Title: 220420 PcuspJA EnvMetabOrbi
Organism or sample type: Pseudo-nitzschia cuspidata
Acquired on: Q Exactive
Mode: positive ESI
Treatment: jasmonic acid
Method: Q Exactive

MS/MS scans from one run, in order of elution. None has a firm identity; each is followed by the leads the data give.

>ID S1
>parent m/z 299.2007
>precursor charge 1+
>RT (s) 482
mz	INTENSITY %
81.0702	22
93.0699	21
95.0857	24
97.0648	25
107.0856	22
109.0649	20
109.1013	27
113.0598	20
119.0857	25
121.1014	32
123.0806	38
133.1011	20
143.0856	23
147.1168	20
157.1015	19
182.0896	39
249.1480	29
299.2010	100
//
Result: Composition C20H27O2+; not identified further. (p = 0.99).
Fragment ions: m/z 81.0702 C6H9+; m/z 93.0699 C7H9+; m/z 95.0857 C7H11+; m/z 97.0648 C6H9O+; m/z 107.0856 C8H11+; m/z 109.0649 C7H9O+; m/z 109.1013 C8H13+; m/z 113.0598 C6H9O2+; m/z 119.0857 C9H11+; m/z 143.0856 C11H11+; m/z 147.1168 C11H15+; m/z 157.1015 C12H13+; m/z 299.2010 precursor

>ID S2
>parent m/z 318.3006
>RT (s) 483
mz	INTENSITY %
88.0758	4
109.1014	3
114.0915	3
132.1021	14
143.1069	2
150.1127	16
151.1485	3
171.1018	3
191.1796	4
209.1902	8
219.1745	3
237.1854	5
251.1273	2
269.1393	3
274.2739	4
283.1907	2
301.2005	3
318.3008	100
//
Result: Tentative composition C18H40NO3+. (p = 0.86).
Fragment ions: m/z 88.0758 C4H10NO+; m/z 109.1014 C8H13+; m/z 114.0915 C6H12NO+; m/z 132.1021 C6H14NO2+; m/z 143.1069 C8H15O2+; m/z 150.1127 C6H16NO3+; m/z 151.1485 C11H19+; m/z 274.2739 C16H36NO2+ loss of C2H4O; m/z 318.3008 precursor

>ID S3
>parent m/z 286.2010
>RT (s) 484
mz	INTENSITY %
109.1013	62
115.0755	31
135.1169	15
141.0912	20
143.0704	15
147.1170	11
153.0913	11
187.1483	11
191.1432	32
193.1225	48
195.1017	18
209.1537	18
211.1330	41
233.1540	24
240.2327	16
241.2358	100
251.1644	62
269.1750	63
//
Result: Ion C15H28NO4+, likely [M+NH4]+ of C15H24O4; structure open. (p = 0.98).
Fragment ions: m/z 109.1013 C8H13+; m/z 115.0755 C6H11O2+; m/z 135.1169 C10H15+; m/z 141.0912 C8H13O2+; m/z 143.0704 C7H11O3+; m/z 147.1170 C11H15+; m/z 153.0913 C9H13O2+; m/z 187.1483 C14H19+ loss of CH9NO4; m/z 191.1432 C13H19O+ loss of C2H9NO3; m/z 193.1225 C12H17O2+ loss of C3H11NO2; m/z 209.1537 C13H21O2+ loss of C2H7NO2; m/z 211.1330 C12H19O3+ loss of C3H9NO; m/z 233.1540 C15H21O2+ loss of 2 H2O + NH3; m/z 251.1644 C15H23O3+ loss of H2O + NH3; m/z 269.1750 C15H25O4+ loss of NH3

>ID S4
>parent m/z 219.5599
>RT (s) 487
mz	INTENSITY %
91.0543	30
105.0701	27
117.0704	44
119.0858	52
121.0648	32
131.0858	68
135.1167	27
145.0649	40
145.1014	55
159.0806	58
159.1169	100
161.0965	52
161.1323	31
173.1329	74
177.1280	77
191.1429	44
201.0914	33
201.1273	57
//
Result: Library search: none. Formula: undetermined.

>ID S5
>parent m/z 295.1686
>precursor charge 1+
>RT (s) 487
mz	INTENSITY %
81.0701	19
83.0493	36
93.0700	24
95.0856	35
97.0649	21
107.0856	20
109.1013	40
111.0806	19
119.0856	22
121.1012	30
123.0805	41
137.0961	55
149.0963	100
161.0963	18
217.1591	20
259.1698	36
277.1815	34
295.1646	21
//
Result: Tentative composition C20H23O2+. This ion alone may not settle the call. (p = 0.72).
Fragment ions: m/z 81.0701 C6H9+; m/z 83.0493 C5H7O+; m/z 93.0700 C7H9+; m/z 95.0856 C7H11+; m/z 97.0649 C6H9O+; m/z 107.0856 C8H11+; m/z 109.1013 C8H13+; m/z 111.0806 C7H11O+; m/z 119.0856 C9H11+; m/z 149.0963 C10H13O+; m/z 161.0963 C11H13O+

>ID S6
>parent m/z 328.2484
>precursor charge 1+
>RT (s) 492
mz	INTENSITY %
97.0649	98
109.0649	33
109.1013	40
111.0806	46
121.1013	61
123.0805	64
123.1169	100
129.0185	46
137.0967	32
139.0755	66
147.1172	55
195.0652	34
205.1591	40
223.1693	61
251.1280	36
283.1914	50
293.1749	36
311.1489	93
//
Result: Tentative composition C18H34NO4+. (p = 0.81).
Fragment ions: m/z 97.0649 C6H9O+; m/z 109.0649 C7H9O+; m/z 109.1013 C8H13+; m/z 111.0806 C7H11O+; m/z 123.1169 C9H15+; m/z 129.0185 C5H5O4+; m/z 139.0755 C8H11O2+; m/z 147.1172 C11H15+; m/z 223.1693 C14H23O2+; m/z 283.1914 C16H27O4+ loss of C2H7N

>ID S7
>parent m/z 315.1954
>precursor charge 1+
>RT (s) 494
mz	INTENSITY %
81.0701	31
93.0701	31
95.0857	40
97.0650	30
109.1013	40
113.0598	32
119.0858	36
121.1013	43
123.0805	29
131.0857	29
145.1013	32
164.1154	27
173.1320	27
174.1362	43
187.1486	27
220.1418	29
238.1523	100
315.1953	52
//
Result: Composition C20H27O3+; not identified further. (p = 1.00).
Possible structures for C20H26O3 [M+H]+ (probability): 4-Oxoretinoic acid, CC(C=CC1=C(C)C(=O)CCC1(C)C)=CC=CC(C)=CC(=O)O 0.12; none of these 0.88
Fragment ions: m/z 81.0701 C6H9+; m/z 93.0701 C7H9+; m/z 95.0857 C7H11+; m/z 97.0650 C6H9O+; m/z 109.1013 C8H13+; m/z 113.0598 C6H9O2+; m/z 119.0858 C9H11+; m/z 131.0857 C10H11+; m/z 145.1013 C11H13+; m/z 173.1320 C13H17+; m/z 187.1486 C14H19+; m/z 315.1953 precursor

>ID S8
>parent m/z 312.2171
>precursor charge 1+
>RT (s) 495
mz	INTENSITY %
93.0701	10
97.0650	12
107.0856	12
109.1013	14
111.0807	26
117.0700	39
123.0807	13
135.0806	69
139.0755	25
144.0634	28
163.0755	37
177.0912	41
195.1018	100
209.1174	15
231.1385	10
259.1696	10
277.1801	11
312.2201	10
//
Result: Tentative composition C17H30NO4+. (p = 0.85).
Fragment ions: m/z 93.0701 C7H9+; m/z 97.0650 C6H9O+; m/z 107.0856 C8H11+; m/z 109.1013 C8H13+; m/z 111.0807 C7H11O+; m/z 117.0700 C9H9+; m/z 135.0806 C9H11O+; m/z 139.0755 C8H11O2+; m/z 163.0755 C10H11O2+; m/z 195.1018 C11H15O3+; m/z 209.1174 C12H17O3+; m/z 231.1385 C15H19O2+ loss of C2H11NO2; m/z 259.1696 C17H23O2+ loss of 2 H2O + NH3; m/z 277.1801 C17H25O3+ loss of H2O + NH3; m/z 312.2201 precursor

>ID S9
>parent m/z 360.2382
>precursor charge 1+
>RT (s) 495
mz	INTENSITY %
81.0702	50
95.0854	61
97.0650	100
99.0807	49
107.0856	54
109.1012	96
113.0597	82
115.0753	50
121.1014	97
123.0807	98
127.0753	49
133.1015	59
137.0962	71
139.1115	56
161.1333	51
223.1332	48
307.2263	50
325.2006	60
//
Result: Tentative composition C18H34NO6+. (p = 0.54).
Fragment ions: m/z 81.0702 C6H9+; m/z 95.0854 C7H11+; m/z 97.0650 C6H9O+; m/z 99.0807 C6H11O+; m/z 107.0856 C8H11+; m/z 109.1012 C8H13+; m/z 113.0597 C6H9O2+; m/z 115.0753 C6H11O2+; m/z 127.0753 C7H11O2+; m/z 139.1115 C9H15O+; m/z 161.1333 C12H17+; m/z 325.2006 C18H29O5+ loss of H2O + NH3

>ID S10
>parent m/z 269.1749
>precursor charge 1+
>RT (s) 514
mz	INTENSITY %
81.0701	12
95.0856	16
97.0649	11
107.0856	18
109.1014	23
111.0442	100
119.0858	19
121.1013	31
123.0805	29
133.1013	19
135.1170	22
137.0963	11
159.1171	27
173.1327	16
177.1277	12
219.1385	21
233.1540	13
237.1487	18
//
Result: Ion C15H25O4+, likely [M+H]+ of C15H24O4; structure open. (p = 0.72).
Fragment ions: m/z 81.0701 C6H9+; m/z 95.0856 C7H11+; m/z 97.0649 C6H9O+; m/z 107.0856 C8H11+; m/z 109.1014 C8H13+; m/z 111.0442 C6H7O2+; m/z 119.0858 C9H11+; m/z 135.1170 C10H15+; m/z 159.1171 C12H15+; m/z 173.1327 C13H17+ loss of C2H8O4; m/z 177.1277 C12H17O+ loss of C3H8O3; m/z 219.1385 C14H19O2+ loss of CH6O2; m/z 233.1540 C15H21O2+ loss of 2 H2O; m/z 237.1487 C14H21O3+ loss of CH4O

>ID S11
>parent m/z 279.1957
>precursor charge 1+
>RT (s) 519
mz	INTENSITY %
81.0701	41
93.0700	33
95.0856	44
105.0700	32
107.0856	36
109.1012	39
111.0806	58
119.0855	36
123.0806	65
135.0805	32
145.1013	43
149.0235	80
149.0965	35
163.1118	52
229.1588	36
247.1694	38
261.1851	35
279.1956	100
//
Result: Composition C17H27O3+; not identified further. (p = 1.00).
Fragment ions: m/z 81.0701 C6H9+; m/z 93.0700 C7H9+; m/z 95.0856 C7H11+; m/z 105.0700 C8H9+; m/z 107.0856 C8H11+; m/z 109.1012 C8H13+; m/z 111.0806 C7H11O+; m/z 119.0855 C9H11+; m/z 135.0805 C9H11O+; m/z 145.1013 C11H13+; m/z 149.0965 C10H13O+; m/z 163.1118 C11H15O+; m/z 229.1588 C16H21O+ loss of CH6O2; m/z 247.1694 C16H23O2+ loss of CH4O; m/z 261.1851 C17H25O2+ loss of H2O; m/z 279.1956 precursor

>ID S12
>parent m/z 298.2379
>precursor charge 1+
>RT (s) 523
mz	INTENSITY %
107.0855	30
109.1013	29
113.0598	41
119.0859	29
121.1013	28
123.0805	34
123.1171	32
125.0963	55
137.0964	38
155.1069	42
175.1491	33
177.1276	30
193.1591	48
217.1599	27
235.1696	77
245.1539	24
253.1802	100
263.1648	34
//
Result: Ion C17H32NO3+, likely [M+NH4]+ of C17H28O3; structure open. (p = 0.83).
Fragment ions: m/z 107.0855 C8H11+; m/z 109.1013 C8H13+; m/z 113.0598 C6H9O2+; m/z 119.0859 C9H11+; m/z 123.1171 C9H15+; m/z 125.0963 C8H13O+; m/z 155.1069 C9H15O2+; m/z 193.1591 C13H21O+; m/z 217.1599 C15H21O+ loss of C2H11NO2; m/z 235.1696 C15H23O2+ loss of C2H9NO; m/z 253.1802 C15H25O3+ loss of C2H7N

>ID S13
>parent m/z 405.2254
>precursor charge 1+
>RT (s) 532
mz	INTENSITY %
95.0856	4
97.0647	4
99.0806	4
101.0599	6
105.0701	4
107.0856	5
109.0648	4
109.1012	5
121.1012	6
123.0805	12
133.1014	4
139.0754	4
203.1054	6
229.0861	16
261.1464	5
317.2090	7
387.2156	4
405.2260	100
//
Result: Ion C21H34NaO6+, likely [M+Na]+ of C21H34O6; structure open. (p = 0.91).
Fragment ions: m/z 95.0856 C7H11+; m/z 97.0647 C6H9O+; m/z 99.0806 C6H11O+; m/z 101.0599 C5H9O2+; m/z 105.0701 C8H9+; m/z 107.0856 C8H11+; m/z 109.0648 C7H9O+; m/z 109.1012 C8H13+; m/z 139.0754 C8H11O2+; m/z 203.1054 C11H16NaO2+; m/z 261.1464 C14H22NaO3+; m/z 317.2090 C18H30NaO3+ loss of C3H4O3; m/z 387.2156 C21H32NaO5+ loss of H2O; m/z 405.2260 precursor

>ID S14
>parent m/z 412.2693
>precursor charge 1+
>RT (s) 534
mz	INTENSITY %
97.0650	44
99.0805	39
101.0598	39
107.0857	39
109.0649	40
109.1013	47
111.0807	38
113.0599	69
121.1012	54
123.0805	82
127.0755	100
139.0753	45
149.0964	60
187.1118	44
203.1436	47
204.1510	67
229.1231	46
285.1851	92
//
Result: Tentative composition C22H38NO6+. (p = 0.55).
Possible structures for C22H34O6 [M+NH4]+ (probability): Scabronine A, COC1CC2C3=C(C(C)C)CCC3(C(=O)O)CCC2(C)C2OC(O)C1C2OC 0.13; none of these 0.87
Fragment ions: m/z 97.0650 C6H9O+; m/z 99.0805 C6H11O+; m/z 101.0598 C5H9O2+; m/z 107.0857 C8H11+; m/z 109.0649 C7H9O+; m/z 109.1013 C8H13+; m/z 111.0807 C7H11O+; m/z 113.0599 C6H9O2+; m/z 127.0755 C7H11O2+; m/z 139.0753 C8H11O2+; m/z 149.0964 C10H13O+; m/z 187.1118 C13H15O+; m/z 203.1436 C14H19O+; m/z 204.1510 C14H20O+•; m/z 285.1851 C19H25O2+

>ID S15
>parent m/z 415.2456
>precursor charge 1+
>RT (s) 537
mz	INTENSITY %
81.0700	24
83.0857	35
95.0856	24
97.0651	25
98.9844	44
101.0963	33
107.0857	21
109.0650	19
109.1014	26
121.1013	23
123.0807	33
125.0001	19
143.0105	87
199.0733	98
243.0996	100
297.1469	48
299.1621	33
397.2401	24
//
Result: [M+H]+ of C18H39O8P; best candidate, uncertain: bis(2-butoxyethyl) 2-(3-hydroxybutoxy)ethyl phosphate, CCCCOCCOP(=O)(OCCOCCCC)OCCOCCC(C)O. Class: Organic phosphoric acids and derivatives. (p = 0.55).
Possible structures for C18H39O8P [M+H]+ (probability): bis(2-butoxyethyl) 2-(3-hydroxybutoxy)ethyl phosphate, CCCCOCCOP(=O)(OCCOCCCC)OCCOCCC(C)O 0.55; bis(2-butoxyethyl) 2-(4-hydroxybutoxy)ethyl phosphate, CCCCOCCOP(=O)(OCCOCCCC)OCCOCCCCO 0.10; bis(2-butoxyethyl) 2-(1-hydroxybutoxy)ethyl phosphate, CCCCOCCOP(=O)(OCCOCCCC)OCCOC(O)CCC 0.05; bis(2-butoxyethyl) 2-(2-hydroxybutoxy)ethyl phosphate, CCCCOCCOP(=O)(OCCOCCCC)OCCOCC(O)CC (in silico) 0.04; none of these 0.26
Fragment ions: m/z 81.0700 C6H9+; m/z 83.0857 C6H11+; m/z 95.0856 C7H11+; m/z 97.0651 C6H9O+; m/z 98.9844 H4O4P+; m/z 101.0963 C6H13O+; m/z 107.0857 C8H11+; m/z 109.0650 C7H9O+; m/z 109.1014 C8H13+; m/z 125.0001 C2H6O4P+; m/z 143.0105 C2H8O5P+; m/z 199.0733 C6H16O5P+; m/z 243.0996 C8H20O6P+; m/z 297.1469 C12H26O6P+; m/z 299.1621 C12H28O6P+
